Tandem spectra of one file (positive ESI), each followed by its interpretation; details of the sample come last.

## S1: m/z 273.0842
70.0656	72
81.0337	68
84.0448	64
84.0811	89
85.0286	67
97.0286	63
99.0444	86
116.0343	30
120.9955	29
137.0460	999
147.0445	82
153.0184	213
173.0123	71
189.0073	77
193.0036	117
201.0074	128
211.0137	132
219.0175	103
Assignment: Tentative composition C12H14N2NaO4+. Another ion of the same compound would help confirm this. RT = 118 s

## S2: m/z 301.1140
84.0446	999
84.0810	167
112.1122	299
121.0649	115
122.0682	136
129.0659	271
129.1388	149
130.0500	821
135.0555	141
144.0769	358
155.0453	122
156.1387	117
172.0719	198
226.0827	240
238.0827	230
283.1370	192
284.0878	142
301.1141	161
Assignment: Precursor loses NH3 to 284.0878, C2H5NO2 to 226.0827, C5H7NO3 to 172.0719. C11H17N4O6+; most likely C11H16N4O6 as [M+H]+. No structure assigned. RT = 104 s.
Chance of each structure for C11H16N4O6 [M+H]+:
  11% N#CCC(NC(=O)CCC(N)C(=O)O)C(=O)NCC(=O)O (in silico)
  89% not listed

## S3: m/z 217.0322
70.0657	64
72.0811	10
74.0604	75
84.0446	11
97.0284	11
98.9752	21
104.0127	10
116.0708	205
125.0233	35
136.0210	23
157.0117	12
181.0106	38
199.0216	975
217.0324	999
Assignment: Precursor loses H2O to 199.0216. Tentatively 2,3,4,5-tetrahydroxy-6-oxohexanoic acid, O=CC(O)C(O)C(O)C(O)C(=O)O or a related isomer (C6H10O7, [M+Na]+). RT = 98 s.
Chance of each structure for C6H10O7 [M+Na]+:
  60% 2,3,4,5-tetrahydroxy-6-oxohexanoic acid, O=CC(O)C(O)C(O)C(O)C(=O)O
  15% Glucuronic acid, O=C(O)C1OC(O)C(O)C(O)C1O
  25% not listed

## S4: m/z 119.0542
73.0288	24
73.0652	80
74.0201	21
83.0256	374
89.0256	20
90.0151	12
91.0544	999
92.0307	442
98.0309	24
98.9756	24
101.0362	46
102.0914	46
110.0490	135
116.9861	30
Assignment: Low-mass fragments fit 73.0652 C4H9O+. RT = 123 s

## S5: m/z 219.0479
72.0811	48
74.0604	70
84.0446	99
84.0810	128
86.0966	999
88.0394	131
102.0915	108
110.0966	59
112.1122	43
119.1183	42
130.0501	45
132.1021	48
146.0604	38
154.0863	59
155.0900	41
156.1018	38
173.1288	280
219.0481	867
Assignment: Low-mass fragments fit 88.0394 C3H6NO2+, 84.0446 C4H6NO+. RT = 104 s

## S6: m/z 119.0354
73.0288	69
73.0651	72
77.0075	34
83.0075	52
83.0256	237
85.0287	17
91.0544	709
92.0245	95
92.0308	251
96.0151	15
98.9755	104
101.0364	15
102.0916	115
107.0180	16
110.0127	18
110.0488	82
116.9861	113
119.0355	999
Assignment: Precursor loses HCN to 92.0245. Composition C5H3N4+; not identified further. Another ion of the same compound would help confirm this. RT = 111 s

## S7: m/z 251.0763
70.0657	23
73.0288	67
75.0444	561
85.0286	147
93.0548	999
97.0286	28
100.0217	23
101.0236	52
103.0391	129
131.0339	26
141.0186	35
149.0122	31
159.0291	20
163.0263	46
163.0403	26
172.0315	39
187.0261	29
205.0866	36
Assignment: Precursor loses C6H8O6 to 75.0444. Tentative composition C9H15O8+. RT = 119 s.
Chance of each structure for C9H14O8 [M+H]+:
  19% O=C1OC(C(O)CO)C(OCC(O)CO)=C1O
  12% O=C1OC(C(O)CO)C(O)=C1OCC(O)CO
  5% O=C1OC(C(CO)OCC(O)CO)C(O)=C1O
  64% not listed

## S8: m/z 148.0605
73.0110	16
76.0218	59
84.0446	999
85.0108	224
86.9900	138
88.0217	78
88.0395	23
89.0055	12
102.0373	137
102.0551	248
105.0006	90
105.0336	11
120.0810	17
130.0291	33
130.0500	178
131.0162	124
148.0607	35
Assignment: Precursor loses H2O to 130.0500, CH2O2 to 102.0551, CH2O2 + H2O to 84.0446. [M+H]+ of C5H9NO4, probably glutamic acid, NC(CCC(=O)O)C(=O)O. RT = 107 s.
Chance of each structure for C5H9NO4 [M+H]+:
  72% glutamic acid, NC(CCC(=O)O)C(=O)O
  3% 4-amino-4-formyloxybutanoic acid, NC(CCC(=O)O)OC=O
  3% 3-hydroxypropionyl glycine, O=C(O)CNC(=O)CCO (in silico)
  22% not listed

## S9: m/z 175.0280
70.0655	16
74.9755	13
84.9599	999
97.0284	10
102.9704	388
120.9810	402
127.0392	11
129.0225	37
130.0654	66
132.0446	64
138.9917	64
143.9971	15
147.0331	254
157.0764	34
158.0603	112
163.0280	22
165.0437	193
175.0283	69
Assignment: Likely calcium adduct ion: CaC5H11O4+. RT = 124 s

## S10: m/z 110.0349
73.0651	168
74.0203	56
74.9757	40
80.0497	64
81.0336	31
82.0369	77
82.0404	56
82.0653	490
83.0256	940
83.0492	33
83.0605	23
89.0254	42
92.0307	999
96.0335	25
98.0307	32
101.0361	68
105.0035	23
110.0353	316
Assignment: Tentative composition C4H4N3O+. Possibly formed in the source. RT = 115 s

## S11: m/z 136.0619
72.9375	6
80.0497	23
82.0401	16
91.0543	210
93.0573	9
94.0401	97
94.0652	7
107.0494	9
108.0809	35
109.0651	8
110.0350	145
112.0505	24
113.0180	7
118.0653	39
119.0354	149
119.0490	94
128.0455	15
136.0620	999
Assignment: Precursor loses NH3 to 119.0354. Main product ions: 119.0354 C5H3N4+, 94.0401 C4H4N3+, 82.0401 C3H4N3+. Composition C5H6N5+; not identified further. RT = 108 s

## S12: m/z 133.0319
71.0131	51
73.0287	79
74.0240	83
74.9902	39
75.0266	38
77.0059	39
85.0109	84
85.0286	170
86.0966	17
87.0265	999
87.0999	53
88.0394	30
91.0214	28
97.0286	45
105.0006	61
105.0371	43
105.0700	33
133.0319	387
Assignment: Precursor loses CH2O2 to 87.0265, CH4S to 85.0286. C5H9O2S+; most likely C5H8O2S as [M+H]+. No structure assigned. RT = 99 s.
Chance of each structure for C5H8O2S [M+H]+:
  31% 3-methylsulfanyloxolan-2-one, CSC1CCOC1=O
  69% not listed

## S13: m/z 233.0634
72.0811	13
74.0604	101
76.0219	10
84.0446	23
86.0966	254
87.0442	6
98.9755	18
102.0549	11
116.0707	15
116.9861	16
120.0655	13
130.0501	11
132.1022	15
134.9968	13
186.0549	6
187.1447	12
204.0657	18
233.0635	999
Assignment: Low-mass fragments fit 84.0446 C4H6NO+, 74.0604 C3H8NO+. RT = 111 s

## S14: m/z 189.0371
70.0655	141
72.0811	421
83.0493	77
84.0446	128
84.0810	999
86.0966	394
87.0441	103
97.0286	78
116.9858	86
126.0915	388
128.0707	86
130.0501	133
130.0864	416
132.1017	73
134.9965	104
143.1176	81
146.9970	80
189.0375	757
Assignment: Low-mass fragments fit 87.0441 C4H7O2+, 84.0446 C4H6NO+. RT = 98 s

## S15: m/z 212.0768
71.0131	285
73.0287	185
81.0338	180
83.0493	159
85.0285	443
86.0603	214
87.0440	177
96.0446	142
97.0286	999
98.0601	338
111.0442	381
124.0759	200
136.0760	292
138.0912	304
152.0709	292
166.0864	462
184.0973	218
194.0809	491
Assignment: Tentative composition C6H14NO7+. RT = 100 s

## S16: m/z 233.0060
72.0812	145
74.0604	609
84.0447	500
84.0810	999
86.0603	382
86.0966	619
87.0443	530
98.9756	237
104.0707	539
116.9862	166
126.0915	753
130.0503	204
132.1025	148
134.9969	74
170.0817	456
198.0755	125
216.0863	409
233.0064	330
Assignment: Low-mass fragments fit 84.0447 C4H6NO+. RT = 99 s

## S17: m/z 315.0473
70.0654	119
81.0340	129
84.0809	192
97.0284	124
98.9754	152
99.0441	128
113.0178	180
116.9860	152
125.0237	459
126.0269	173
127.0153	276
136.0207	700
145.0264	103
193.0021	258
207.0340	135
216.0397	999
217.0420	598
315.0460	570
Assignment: Low-mass fragments fit 125.0237 C6H5O3+, 97.0284 C5H5O2+, 84.0809 C5H10N+, 81.0340 C5H5O+, 70.0654 C4H8N+. RT = 96 s

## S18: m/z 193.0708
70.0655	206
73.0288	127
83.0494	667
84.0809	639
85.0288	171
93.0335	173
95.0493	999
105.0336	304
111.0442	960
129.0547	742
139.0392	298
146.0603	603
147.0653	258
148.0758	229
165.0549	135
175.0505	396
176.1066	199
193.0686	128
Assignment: Precursor loses 3 H2O to 139.0392, CH2O2 + H2O to 129.0547. Low-mass fragments fit 129.0547 C6H9O3+, 85.0288 C4H5O2+, 83.0494 C5H7O+, 73.0288 C3H5O2+, 70.0655 C4H8N+. RT = 103 s

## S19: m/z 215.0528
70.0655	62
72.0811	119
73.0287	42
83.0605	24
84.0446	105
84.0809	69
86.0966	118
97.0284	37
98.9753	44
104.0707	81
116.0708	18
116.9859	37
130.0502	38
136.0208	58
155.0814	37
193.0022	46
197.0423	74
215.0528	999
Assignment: Precursor loses H2O to 197.0423. Low-mass fragments fit 84.0446 C4H6NO+, 83.0605 C4H7N2+, 73.0287 C3H5O2+. Formula candidates: C5H15N2O3S2+ (score 0.32, explains 63%). RT = 103 s

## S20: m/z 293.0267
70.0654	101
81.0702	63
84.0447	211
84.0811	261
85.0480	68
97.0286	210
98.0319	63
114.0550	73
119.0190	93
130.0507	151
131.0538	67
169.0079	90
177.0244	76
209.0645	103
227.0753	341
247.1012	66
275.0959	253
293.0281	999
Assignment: Low-mass fragments fit 114.0550 C5H8NO2+, 97.0286 C5H5O2+, 84.0811 C5H10N+, 84.0447 C4H6NO+, 70.0654 C4H8N+. RT = 95 s

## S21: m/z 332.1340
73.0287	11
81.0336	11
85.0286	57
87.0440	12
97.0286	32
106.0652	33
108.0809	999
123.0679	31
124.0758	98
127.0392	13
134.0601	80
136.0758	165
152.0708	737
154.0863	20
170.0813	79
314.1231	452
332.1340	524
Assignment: Precursor loses H2O to 314.1231, C6H12O6 to 152.0708. Tentatively Pyridoxine + O-Hex, Cc1ncc(COC2OC(CO)C(O)C(O)C2O)c(CO)c1O or a related isomer (C14H21NO8, [M+H]+). RT = 100 s.
Chance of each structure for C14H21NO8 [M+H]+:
  24% Pyridoxine + O-Hex, Cc1ncc(COC2OC(CO)C(O)C(O)C2O)c(CO)c1O
  6% Cc1ncc(COCC2OC(O)C(O)C(O)C2O)c(CO)c1O
  4% Cc1ncc(COC2(CO)OC(CO)C(O)C2O)c(CO)c1O
  66% not listed

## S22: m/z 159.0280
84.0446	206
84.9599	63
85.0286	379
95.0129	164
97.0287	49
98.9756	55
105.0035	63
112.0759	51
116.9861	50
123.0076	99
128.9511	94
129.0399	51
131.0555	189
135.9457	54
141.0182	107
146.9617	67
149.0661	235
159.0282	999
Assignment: Likely inorganic or metal-containing ion. A better scan would help confirm this. RT = 118 s

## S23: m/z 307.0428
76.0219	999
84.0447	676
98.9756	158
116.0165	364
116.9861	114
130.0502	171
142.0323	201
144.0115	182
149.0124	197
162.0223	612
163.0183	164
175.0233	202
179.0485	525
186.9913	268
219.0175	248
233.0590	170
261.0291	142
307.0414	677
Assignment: Tentative composition C9H16KO9+. Another ion of the same compound would help confirm this. Much of the strong signal is not assigned to this ion. RT = 120 s

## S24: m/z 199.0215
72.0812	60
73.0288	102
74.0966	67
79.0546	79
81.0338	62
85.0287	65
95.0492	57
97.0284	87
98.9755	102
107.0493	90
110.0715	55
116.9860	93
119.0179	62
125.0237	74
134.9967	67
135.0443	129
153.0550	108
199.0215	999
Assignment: Low-mass fragments fit 85.0287 C4H5O2+, 73.0288 C3H5O2+. RT = 100 s

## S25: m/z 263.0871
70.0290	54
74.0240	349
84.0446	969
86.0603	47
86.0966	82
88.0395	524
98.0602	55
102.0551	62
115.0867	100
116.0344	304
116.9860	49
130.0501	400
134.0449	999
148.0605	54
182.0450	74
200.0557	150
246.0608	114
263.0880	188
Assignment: Precursor loses NH3 to 246.0608, C5H7NO3 to 134.0449. Peaks explained: 134.0449 C4H8NO4+, 130.0501 C5H8NO3+, 116.0344 C4H6NO3+, 88.0395 C3H6NO2+, 84.0446 C4H6NO+, 74.0240 C2H4NO2+. [M+H]+ of C9H14N2O7; best candidate, uncertain: Glutamylaspartate, NC(CCC(=O)NC(CC(=O)O)C(=O)O)C(=O)O. Likely class: Carboxylic acids and derivatives. RT = 116 s.
Chance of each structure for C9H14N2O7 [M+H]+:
  66% Glutamylaspartate, NC(CCC(=O)NC(CC(=O)O)C(=O)O)C(=O)O
  34% not listed

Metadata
Sample origin: Solanum lycopersicum
Mass spectrometer: Q Exactive
Preparation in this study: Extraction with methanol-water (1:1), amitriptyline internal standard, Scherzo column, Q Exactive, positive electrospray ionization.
Extract: methanol-water (1:1)
Material: Endocarp
Method: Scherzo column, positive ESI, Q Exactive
Dataset: Tomato Endophyte Positive Mode
